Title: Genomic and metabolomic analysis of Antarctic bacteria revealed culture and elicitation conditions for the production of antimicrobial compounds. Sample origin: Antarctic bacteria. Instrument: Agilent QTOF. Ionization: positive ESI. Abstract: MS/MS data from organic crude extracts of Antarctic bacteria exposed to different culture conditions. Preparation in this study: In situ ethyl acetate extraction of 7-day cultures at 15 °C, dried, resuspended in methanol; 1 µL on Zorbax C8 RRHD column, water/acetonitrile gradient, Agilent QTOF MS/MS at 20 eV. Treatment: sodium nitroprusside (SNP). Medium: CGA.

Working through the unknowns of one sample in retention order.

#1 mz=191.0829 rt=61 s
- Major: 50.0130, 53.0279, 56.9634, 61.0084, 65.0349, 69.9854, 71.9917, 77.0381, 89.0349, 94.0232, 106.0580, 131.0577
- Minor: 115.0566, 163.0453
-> Ion formula C10H11N2O2+; adduct and structure open. This scan alone may not settle the call. Some main peaks are unassigned, so the spectrum may be mixed.

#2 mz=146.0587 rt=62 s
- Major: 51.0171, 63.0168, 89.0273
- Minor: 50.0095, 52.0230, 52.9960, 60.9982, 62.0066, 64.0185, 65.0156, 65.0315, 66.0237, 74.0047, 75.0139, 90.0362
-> Ion formula C9H8NO+; adduct and structure open. Some main peaks are unassigned, so the spectrum may be mixed.

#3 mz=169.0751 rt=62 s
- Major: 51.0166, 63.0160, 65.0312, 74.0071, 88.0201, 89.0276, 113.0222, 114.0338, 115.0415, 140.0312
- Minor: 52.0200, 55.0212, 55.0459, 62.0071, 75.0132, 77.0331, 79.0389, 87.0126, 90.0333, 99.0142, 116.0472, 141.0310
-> Ion formula C11H9N2+; adduct and structure open. This scan alone may not settle the call. Some main peaks are unassigned, so the spectrum may be mixed.

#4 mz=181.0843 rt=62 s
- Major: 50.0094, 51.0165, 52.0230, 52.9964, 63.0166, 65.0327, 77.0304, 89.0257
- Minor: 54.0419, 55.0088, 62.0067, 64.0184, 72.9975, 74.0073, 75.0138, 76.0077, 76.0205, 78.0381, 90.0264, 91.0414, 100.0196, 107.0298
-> Ion formula probably C10H13O3+. Some main peaks are unassigned, so the spectrum may be mixed.

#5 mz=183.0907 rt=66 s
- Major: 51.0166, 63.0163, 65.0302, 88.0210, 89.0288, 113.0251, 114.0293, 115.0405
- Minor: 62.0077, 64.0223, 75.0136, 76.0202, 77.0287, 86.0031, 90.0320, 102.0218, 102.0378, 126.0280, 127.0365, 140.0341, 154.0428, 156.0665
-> Ion formula probably C12H11N2+. This scan alone may not settle the call. Some main peaks are unassigned, so the spectrum may be mixed.

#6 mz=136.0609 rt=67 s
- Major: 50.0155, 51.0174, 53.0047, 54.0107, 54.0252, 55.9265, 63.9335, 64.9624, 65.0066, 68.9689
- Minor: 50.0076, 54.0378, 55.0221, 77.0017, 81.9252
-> Ion formula probably C5H6N5+. This scan alone may not settle the call. Some main peaks are unassigned, so the spectrum may be mixed.

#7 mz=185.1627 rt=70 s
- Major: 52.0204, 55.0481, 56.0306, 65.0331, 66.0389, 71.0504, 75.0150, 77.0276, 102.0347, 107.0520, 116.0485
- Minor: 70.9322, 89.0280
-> Ion formula probably C10H21N2O+. This scan alone may not settle the call. Some main peaks are unassigned, so the spectrum may be mixed.

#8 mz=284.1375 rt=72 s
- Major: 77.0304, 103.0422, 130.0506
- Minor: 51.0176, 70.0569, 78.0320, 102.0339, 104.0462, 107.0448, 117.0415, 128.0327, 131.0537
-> Ion formula C16H18N3O2+; adduct and structure open. This scan alone may not settle the call. Some main peaks are unassigned, so the spectrum may be mixed.

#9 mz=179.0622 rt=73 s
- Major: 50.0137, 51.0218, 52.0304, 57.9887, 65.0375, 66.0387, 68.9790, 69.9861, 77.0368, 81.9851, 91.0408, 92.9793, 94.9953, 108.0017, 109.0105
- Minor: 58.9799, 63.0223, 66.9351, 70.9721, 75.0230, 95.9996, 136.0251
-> Fragment formulas: 94.9953 C5H3S+, 68.9790 C3HS+, 65.0375 C5H5+. [M+H]+ of C9H10N2S; best candidate, uncertain: N,N-dimethyl-1,3-benzothiazol-2-amine, CN(C)c1nc2ccccc2s1. (p = 0.60).
Chance of each structure for C9H10N2S [M+H]+: N,N-dimethyl-1,3-benzothiazol-2-amine, CN(C)c1nc2ccccc2s1, p=60% | not listed, p=40%

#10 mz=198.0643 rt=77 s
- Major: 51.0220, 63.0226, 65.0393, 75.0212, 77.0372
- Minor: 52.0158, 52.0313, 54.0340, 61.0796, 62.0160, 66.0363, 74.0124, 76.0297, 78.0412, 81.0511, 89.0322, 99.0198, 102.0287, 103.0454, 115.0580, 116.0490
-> By mass alone: 65.0393 C5H5+. Candidate ion formulas, none certain: C11H8N3O+ (60% of fragment height).

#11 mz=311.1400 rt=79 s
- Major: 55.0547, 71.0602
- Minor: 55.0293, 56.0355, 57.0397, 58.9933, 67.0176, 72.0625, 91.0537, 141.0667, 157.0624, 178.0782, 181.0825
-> C18H19N2O3+; most likely C18H18N2O3 as [M+H]+. No structure assigned. This scan alone may not settle the call. (p = 0.78).
Chance of each structure for C18H18N2O3 [M+H]+: cyclo(L-Tyr-Phe), O=C1NC(Cc2ccc(O)cc2)C(=O)NC1Cc1ccccc1, p=24% | not listed, p=76%

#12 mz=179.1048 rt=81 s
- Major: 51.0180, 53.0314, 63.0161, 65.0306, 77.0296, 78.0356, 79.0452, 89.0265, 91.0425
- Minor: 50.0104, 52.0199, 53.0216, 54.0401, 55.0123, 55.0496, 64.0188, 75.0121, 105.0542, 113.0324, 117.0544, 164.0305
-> Ion formula C11H15O2+; adduct and structure open. This scan alone may not settle the call. Some main peaks are unassigned, so the spectrum may be mixed.

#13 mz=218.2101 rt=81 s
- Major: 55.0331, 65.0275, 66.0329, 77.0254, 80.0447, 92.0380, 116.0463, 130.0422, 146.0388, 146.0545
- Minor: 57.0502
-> Ion formula probably C12H28NO2+. This scan alone may not settle the call. Some main peaks are unassigned, so the spectrum may be mixed.

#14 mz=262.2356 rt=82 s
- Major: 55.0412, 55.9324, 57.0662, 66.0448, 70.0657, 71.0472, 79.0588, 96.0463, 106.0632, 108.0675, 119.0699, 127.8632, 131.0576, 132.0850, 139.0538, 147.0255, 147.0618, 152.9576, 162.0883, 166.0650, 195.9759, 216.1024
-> Ion formula C14H32NO3+; adduct and structure open. This scan alone may not settle the call. Some main peaks are unassigned, so the spectrum may be mixed.

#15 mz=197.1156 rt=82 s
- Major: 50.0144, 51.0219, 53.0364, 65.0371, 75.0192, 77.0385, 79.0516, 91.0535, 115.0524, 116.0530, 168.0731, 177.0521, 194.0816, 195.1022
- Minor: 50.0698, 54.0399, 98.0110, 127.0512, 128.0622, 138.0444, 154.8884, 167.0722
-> Ion formula probably C11H17O3+. This scan alone may not settle the call. (p = 0.79)

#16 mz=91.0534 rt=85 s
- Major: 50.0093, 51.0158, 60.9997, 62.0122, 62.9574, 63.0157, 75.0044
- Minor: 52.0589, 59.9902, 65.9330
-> Ion formula C7H7+; adduct and structure open. This scan alone may not settle the call. Some main peaks are unassigned, so the spectrum may be mixed.

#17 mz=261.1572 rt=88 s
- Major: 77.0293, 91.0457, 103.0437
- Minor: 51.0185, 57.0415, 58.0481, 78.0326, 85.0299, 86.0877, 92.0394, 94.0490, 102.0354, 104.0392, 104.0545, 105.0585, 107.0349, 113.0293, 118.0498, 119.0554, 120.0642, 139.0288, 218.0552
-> Ion formula probably C15H21N2O2+. This scan alone may not settle the call. Some main peaks are unassigned, so the spectrum may be mixed.

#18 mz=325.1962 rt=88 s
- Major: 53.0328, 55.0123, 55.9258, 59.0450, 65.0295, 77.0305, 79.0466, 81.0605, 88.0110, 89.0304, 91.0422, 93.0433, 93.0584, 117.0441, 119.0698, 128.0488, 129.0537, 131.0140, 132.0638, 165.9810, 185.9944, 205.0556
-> By mass alone: 132.0638 C5H10NO3+, 119.0698 C5H11O3+.

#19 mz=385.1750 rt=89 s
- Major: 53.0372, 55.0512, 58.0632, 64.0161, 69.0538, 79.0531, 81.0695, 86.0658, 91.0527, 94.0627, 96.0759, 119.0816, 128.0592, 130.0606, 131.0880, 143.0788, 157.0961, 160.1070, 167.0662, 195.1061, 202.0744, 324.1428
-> Not annotated.

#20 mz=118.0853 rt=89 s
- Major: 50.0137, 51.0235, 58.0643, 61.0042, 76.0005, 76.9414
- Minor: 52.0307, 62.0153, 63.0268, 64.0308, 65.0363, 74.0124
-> Precursor loses C2H4O2 to 58.0643. Peaks explained: 58.0643 C3H8N+, 51.0235 C4H3+. Ion formula probably C5H12NO2+. (p = 0.57)

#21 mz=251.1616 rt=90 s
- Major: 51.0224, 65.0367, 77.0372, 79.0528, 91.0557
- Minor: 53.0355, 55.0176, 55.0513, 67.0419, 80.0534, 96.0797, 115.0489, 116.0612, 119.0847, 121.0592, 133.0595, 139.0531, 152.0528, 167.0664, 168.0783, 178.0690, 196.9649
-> Ion formula probably C15H23O3+. (p = 0.58)

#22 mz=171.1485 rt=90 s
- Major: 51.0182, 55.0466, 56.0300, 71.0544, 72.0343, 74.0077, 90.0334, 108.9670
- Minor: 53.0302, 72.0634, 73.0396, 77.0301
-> Ion formula C9H19N2O+; adduct and structure open. This scan alone may not settle the call. Some main peaks are unassigned, so the spectrum may be mixed.
